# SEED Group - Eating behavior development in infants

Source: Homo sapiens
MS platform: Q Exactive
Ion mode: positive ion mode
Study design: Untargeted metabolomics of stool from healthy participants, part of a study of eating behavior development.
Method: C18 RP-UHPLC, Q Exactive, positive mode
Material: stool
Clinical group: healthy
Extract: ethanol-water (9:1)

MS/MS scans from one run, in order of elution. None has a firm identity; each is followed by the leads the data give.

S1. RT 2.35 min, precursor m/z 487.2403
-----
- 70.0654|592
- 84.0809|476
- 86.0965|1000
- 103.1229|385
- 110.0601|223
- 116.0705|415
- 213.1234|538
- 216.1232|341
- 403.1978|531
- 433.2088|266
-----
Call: Precursor loses 3 H2O to 433.2088. By mass alone: 116.0705 C5H10NO2+, 110.0601 C6H8NO+, 103.1229 C5H15N2+, 86.0965 C5H12N+, 84.0809 C5H10N+, 70.0654 C4H8N+. Ranked ion formulas (unconfirmed): C21H35N4O9+ 0.09. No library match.

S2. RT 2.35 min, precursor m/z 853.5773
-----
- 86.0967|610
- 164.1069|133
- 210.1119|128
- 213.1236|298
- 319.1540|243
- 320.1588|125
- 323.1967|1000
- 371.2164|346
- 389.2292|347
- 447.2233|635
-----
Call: By mass alone: 86.0967 C5H12N+. No formula scored well. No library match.

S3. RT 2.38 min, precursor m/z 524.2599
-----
- 70.0654|683 <C4H8N+>
- 116.0706|571 <C5H10NO2+>
- 198.1124|278 <C10H16NO3+>
- 213.1234|1000 <C10H17N2O3+>
- 216.1232|231 <C10H18NO4+>
- 264.1229|394 <C14H18NO4+>
- 297.1592|816 <C18H21N2O2+>
- 325.1545|483
- 345.1811|374 <C19H25N2O4+>
- 440.2185|262 <C24H30N3O5+ loss of CH8O4>
-----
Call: Ion C25H38N3O9+, likely [M+H]+ of C25H37N3O9; structure open.
Chance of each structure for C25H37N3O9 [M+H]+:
CC(C)C(NC(=O)C(Cc1ccccc1)NCC(=O)C(O)C(O)C(O)CO)C(=O)N1CCCC1C(=O)O (in silico) 0.15
not listed 0.85
